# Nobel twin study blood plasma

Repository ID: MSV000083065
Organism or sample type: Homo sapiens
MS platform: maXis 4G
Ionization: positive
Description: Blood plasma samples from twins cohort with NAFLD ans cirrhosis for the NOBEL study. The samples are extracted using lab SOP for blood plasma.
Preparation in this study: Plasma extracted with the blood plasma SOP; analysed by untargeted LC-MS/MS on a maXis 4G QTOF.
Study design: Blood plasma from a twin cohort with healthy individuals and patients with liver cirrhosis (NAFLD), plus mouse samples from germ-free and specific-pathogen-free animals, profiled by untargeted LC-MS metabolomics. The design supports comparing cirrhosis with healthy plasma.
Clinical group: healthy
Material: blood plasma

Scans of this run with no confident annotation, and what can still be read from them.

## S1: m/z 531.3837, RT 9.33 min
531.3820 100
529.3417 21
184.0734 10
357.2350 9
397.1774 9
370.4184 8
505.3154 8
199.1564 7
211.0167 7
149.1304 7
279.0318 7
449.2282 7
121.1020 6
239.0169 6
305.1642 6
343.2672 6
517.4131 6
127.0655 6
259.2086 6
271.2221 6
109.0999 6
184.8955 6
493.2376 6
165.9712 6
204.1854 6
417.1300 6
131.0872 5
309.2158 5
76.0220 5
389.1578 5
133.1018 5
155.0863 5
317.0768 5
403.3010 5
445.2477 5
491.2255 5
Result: Low-mass fragments fit 155.0863 C12H11+, 133.1018 C10H13+. No formula scored well. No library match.

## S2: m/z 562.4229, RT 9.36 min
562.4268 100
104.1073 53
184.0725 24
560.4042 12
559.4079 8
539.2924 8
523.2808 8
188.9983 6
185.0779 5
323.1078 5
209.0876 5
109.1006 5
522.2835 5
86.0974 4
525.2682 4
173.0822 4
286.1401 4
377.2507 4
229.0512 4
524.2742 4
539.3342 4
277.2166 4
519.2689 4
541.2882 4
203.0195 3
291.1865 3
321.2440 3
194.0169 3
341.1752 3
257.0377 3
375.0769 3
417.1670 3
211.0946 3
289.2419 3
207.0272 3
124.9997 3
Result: Likely the lipid LPC O-22:2 (C30H60NO6P, [M+H]+).

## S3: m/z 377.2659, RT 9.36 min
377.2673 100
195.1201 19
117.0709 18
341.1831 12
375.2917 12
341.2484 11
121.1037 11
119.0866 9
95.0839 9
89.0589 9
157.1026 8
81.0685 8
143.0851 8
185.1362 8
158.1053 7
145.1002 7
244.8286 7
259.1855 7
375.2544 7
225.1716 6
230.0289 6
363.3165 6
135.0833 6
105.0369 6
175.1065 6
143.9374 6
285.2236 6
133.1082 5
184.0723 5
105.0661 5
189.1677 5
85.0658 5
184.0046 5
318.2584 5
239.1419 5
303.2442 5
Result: Ion formula probably C21H38NaO4+. This ion alone may not settle the call.

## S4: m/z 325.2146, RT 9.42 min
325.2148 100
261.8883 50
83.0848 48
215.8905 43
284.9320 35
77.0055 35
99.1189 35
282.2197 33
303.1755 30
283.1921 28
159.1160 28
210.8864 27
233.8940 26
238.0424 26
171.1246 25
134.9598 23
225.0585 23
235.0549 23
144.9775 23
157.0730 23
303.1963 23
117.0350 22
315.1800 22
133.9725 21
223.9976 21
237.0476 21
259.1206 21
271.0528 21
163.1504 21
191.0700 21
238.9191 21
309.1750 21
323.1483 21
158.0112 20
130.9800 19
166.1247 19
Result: Ion formula C20H30NaO2+; adduct and structure open. This ion alone may not settle the call. Some main peaks are unassigned, so the spectrum may be mixed.

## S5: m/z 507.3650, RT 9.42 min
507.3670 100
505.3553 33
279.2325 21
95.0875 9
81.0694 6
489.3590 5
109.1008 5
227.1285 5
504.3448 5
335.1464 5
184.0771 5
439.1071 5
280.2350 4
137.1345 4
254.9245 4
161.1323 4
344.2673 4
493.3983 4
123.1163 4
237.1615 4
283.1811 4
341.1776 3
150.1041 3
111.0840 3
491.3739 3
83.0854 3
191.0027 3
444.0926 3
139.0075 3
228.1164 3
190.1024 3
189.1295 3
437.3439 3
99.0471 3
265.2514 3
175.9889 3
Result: Ion formula probably C28H52NaO6+. This scan alone may not settle the call.

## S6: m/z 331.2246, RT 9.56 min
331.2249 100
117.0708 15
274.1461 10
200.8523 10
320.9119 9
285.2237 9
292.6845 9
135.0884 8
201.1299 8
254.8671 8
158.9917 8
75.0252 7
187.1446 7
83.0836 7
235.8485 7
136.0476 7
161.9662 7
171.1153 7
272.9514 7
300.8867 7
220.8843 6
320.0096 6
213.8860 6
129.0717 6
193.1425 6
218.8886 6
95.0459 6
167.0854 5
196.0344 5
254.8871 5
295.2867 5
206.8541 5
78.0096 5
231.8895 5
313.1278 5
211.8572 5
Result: Ion formula C19H32NaO3+; adduct and structure open. This ion alone may not settle the call.

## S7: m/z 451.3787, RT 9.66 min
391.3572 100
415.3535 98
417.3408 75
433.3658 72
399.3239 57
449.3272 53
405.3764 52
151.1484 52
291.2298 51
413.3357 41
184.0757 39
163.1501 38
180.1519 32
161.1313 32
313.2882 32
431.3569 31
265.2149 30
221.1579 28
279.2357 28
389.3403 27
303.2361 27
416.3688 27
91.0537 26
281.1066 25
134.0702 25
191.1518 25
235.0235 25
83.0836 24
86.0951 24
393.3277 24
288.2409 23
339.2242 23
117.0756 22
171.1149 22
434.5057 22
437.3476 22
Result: Losses from the precursor: C2H4O2 to 391.3572. Low-mass fragments fit 151.1484 C11H19+, 91.0537 C7H7+. No formula scored well. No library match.

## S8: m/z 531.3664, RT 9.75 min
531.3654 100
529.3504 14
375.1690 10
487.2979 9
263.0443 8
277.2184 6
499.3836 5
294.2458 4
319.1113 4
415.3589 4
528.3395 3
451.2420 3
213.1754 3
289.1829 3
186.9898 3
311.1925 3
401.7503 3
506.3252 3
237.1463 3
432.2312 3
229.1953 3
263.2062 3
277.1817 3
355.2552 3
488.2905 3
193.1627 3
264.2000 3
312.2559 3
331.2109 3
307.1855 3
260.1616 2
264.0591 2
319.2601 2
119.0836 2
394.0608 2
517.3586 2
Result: Ion formula probably C30H52NaO6+. This scan alone may not settle the call.
